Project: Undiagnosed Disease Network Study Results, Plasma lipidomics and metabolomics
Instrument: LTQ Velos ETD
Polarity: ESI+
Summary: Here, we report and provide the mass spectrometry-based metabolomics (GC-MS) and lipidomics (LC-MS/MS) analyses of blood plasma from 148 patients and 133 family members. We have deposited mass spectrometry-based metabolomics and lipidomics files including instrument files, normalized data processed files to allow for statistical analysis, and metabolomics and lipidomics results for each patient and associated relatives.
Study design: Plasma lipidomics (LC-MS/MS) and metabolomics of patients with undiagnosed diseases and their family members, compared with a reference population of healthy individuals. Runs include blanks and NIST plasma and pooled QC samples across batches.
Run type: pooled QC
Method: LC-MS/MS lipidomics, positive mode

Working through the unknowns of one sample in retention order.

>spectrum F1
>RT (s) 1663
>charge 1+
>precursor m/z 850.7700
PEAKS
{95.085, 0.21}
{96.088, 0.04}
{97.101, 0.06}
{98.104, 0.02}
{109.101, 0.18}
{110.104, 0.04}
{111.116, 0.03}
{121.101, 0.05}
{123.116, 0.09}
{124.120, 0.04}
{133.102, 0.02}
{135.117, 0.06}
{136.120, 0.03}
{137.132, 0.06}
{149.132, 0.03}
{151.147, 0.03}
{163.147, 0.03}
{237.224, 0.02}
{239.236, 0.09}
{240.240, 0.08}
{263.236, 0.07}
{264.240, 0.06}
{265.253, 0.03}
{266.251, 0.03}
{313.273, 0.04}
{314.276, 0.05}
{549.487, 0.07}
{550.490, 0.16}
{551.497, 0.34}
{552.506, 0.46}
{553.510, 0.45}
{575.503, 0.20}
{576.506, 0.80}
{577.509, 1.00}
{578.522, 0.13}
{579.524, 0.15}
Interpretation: Small ions: 137.132 C10H17+, 123.116 C9H15+, 109.101 C8H13+, 97.101 C7H13+, 95.085 C7H11+.

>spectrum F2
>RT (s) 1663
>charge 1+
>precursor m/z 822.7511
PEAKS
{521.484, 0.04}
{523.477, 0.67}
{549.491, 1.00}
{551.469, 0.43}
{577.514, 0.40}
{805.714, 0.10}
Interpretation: Composition C51H100NO6+; not identified further. This scan alone may not settle the call.

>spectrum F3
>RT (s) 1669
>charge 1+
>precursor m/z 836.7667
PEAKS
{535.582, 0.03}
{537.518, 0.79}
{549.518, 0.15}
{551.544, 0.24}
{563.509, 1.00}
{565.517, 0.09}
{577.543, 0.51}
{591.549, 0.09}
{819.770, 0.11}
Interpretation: Ion formula probably C52H102NO6+. This scan alone may not settle the call.

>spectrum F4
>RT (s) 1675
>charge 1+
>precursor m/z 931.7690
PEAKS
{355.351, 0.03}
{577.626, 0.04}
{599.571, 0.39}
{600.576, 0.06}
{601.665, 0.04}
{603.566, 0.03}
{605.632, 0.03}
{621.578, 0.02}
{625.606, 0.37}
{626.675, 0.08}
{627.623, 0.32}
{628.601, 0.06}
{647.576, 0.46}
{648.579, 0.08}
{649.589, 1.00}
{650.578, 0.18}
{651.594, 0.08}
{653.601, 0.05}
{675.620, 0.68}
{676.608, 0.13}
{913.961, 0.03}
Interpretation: Ion C59H104NaO6+, likely [M+Na]+ of C59H104O6; structure open. Class: Glycerolipids. This scan alone may not settle the call.

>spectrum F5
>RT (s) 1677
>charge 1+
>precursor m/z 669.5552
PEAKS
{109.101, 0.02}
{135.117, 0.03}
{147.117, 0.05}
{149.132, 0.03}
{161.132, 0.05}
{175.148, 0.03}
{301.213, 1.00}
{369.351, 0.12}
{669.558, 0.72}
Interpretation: Tentatively the lipid CE 18:3 (C45H74O2, [M+Na]+).

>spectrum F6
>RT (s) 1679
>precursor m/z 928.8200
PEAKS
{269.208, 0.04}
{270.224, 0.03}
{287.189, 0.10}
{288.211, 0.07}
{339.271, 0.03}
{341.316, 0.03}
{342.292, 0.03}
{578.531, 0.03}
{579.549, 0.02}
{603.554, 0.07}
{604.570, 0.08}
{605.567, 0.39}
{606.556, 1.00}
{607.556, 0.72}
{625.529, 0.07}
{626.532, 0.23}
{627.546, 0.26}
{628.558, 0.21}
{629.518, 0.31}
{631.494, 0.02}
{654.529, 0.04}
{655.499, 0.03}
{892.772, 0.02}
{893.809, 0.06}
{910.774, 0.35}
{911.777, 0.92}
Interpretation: Composition C59H108NO6+; not identified further. What was isolated is the M+2 isotope of that ion.

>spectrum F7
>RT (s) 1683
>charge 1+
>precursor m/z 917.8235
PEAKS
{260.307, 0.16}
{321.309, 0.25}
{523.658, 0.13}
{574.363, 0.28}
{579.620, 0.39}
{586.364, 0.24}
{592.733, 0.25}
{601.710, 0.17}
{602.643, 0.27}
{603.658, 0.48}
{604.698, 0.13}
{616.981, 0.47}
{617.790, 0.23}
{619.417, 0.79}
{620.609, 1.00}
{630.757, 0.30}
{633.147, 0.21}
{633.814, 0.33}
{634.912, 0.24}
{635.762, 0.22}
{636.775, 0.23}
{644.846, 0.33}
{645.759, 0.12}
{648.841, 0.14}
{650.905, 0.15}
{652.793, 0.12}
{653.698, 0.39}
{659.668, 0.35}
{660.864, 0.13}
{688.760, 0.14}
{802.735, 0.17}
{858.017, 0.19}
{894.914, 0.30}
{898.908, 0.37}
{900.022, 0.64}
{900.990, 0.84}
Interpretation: Ion formula probably C57H109N2O6+. This scan alone may not settle the call.

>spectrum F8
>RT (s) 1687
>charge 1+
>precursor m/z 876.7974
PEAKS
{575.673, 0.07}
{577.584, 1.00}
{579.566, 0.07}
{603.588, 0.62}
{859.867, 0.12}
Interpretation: Ion formula probably C55H106NO6+. This scan alone may not settle the call.

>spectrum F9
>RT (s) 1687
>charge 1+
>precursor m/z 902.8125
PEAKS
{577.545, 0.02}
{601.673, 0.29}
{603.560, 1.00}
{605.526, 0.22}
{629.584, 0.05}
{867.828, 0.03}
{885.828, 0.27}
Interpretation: Composition C57H108NO6+; not identified further. This scan alone may not settle the call.

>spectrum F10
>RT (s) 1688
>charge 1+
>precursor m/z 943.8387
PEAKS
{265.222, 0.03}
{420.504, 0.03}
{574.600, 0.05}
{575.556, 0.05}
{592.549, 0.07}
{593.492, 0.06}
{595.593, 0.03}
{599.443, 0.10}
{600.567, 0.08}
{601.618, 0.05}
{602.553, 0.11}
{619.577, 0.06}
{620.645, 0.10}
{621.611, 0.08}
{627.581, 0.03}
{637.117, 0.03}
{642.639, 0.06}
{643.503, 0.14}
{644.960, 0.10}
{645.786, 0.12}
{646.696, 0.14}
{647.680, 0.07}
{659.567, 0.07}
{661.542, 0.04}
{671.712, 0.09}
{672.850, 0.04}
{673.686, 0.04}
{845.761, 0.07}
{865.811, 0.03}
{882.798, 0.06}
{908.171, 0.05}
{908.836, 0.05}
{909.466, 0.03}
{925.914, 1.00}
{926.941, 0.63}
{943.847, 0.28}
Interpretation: Ion formula probably C59H111N2O6+. Another ion of the same compound would help confirm this. Much of the strong signal is not assigned to this ion.

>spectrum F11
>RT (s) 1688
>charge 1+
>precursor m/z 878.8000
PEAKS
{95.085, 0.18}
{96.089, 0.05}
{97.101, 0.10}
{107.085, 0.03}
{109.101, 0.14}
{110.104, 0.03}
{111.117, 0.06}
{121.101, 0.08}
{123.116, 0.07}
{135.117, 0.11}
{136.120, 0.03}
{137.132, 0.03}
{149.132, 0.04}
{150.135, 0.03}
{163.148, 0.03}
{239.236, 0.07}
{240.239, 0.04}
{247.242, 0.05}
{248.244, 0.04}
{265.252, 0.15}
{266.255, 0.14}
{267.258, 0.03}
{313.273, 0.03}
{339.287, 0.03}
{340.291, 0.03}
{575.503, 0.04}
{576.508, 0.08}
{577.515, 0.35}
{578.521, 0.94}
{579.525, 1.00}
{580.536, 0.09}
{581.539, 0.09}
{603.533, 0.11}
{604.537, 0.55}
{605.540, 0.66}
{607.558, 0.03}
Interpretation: Small ions: 135.117 C10H15+, 121.101 C9H13+, 109.101 C8H13+, 97.101 C7H13+, 95.085 C7H11+.

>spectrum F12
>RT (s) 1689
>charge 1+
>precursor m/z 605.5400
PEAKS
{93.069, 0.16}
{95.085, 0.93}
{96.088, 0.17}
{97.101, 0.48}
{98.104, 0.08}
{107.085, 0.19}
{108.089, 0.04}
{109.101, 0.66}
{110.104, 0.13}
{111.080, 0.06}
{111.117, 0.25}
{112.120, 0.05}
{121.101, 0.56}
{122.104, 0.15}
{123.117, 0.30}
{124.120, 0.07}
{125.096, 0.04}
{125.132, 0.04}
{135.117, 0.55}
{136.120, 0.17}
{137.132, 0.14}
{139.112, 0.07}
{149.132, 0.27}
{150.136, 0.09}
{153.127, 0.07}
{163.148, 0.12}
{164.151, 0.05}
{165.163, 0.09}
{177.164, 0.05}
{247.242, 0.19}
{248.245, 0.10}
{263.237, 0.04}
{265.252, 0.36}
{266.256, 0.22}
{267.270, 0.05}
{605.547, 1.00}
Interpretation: Small ions: 135.117 C10H15+, 121.101 C9H13+, 109.101 C8H13+, 97.101 C7H13+, 95.085 C7H11+. Candidate ion formulas, none certain: C39H74O2P+ (78% of fragment height).

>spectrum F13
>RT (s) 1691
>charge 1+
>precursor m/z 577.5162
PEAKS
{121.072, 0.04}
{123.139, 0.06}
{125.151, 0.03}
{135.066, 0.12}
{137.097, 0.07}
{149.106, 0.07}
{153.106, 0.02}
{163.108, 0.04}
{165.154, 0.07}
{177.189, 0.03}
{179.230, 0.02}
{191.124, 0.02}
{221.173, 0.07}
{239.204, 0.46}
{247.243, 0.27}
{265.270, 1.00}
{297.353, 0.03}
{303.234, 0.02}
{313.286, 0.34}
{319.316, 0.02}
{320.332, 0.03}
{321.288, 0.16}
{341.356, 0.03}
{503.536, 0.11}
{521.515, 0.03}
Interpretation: Composition C37H69O4+; not identified further. This scan alone may not settle the call.

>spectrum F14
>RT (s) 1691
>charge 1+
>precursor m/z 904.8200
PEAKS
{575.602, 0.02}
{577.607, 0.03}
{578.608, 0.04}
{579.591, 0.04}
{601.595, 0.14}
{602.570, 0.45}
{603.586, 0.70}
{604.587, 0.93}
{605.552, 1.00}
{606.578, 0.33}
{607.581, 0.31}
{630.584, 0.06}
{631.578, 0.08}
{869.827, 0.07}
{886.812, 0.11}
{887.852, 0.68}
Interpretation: Precursor loses H2O to 886.812. Composition C57H108NO6+; not identified further. What was isolated is the M+2 isotope of that ion.

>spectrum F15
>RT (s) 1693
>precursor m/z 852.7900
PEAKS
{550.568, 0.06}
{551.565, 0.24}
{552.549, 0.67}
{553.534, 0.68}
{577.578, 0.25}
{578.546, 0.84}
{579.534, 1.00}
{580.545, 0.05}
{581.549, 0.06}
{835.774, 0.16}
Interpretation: Ion formula probably C53H104NO6+. What was isolated is the M+2 isotope of that ion.

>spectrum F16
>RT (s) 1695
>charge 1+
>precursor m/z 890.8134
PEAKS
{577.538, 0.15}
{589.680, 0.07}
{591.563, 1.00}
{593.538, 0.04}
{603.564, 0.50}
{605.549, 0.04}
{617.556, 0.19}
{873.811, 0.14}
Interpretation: Ion formula probably C56H108NO6+. This scan alone may not settle the call.
